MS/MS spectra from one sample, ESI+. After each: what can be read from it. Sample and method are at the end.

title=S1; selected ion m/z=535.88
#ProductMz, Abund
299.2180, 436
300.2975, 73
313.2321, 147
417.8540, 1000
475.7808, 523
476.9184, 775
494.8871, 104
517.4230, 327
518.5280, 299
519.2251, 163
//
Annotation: Reads as inorganic or metal-containing ion. This scan alone may not settle the call. Elutes at 27.7 min.

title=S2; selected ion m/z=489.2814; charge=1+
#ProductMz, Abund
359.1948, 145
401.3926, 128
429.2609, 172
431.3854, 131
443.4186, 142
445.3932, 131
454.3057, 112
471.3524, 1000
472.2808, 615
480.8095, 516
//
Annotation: No confident formula. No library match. Elutes at 3.9 min.

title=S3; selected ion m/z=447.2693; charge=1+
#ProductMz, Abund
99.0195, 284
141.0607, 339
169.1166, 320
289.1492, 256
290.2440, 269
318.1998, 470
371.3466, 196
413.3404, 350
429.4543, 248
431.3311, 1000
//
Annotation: No confident formula. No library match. Elutes at 9.3 min.

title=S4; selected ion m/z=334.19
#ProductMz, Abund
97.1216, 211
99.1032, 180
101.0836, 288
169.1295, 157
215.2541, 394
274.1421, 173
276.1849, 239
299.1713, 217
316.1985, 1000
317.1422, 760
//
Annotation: No confident formula. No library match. Elutes at 33.2 min.

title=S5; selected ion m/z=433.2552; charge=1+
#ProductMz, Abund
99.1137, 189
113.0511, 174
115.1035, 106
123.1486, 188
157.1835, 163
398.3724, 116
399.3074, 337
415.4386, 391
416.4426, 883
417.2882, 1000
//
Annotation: No confident formula. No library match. Elutes at 6.9 min.

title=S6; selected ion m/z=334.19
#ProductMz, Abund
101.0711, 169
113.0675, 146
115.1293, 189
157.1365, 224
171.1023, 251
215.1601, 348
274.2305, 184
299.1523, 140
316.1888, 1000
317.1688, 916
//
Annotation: Small ions: 101.0711 C4H9N2O+. No confident formula. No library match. Elutes at 21.9 min.

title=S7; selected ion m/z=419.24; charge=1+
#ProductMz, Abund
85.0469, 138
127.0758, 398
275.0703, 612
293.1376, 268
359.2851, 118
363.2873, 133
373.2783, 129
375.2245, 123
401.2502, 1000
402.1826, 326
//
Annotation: Small ions: 127.0758 C7H11O2+. No confident formula. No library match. Elutes at 20.2 min.

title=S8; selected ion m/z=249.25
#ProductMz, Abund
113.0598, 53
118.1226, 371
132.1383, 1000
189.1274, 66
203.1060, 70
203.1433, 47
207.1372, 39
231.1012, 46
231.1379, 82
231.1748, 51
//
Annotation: No confident formula. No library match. Elutes at 20.9 min.

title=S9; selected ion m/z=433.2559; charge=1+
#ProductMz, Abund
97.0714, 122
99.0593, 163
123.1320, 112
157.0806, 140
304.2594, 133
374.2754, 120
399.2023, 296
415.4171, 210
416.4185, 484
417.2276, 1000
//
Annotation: No confident formula. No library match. Elutes at 5.9 min.

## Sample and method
Mass spectrometer: LTQ Velos ETD
Sample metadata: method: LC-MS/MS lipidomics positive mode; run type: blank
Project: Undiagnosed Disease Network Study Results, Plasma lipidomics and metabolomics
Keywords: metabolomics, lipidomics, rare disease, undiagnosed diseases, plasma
